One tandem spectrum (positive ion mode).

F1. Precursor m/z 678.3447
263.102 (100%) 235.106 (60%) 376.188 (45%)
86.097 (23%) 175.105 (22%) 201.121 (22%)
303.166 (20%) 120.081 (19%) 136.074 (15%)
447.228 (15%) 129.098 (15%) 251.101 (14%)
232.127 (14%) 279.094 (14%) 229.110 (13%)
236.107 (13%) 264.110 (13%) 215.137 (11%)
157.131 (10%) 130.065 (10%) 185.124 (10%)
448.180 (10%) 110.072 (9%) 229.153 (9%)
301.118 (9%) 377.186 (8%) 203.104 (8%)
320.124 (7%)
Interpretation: Best ion formula, uncertain: C31H48N7O10+. This spectrum alone may not be enough to confirm it. Observed at 3.6 min.
Assigned peaks: 86.097: C5H12N+ | 130.065: C9H8N+ | 136.074: C8H10NO+ | 201.121: C9H17N2O3+ | 229.153: C11H21N2O3+ | 232.127: C9H18N3O4+ | 235.106: C12H15N2O3+ | 251.101: C12H15N2O4+ | 263.102: C14H11N6+ | 320.124: C16H14N7O+ | 376.188: C24H26NO3+ | 447.228: C18H33N5O8+• | 448.180: C20H26N5O7+
Chance of each structure for C31H47N7O10 [M+H]+: 0.10 CC(NC(=O)C1CCCN1C(=O)C(CO)NC(=O)C(NC(=O)CN)C(C)C)C(=O)NC(C(=O)NC(Cc1ccccc1)C(=O)O)C(C)O (in silico) | 0.90 not listed

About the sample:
Sample origin: Mus musculus
Mass spectrometer: impact
Method: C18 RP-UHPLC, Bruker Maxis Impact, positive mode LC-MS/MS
Tags: GNPS, Metabolomics, mus musculus
Accession: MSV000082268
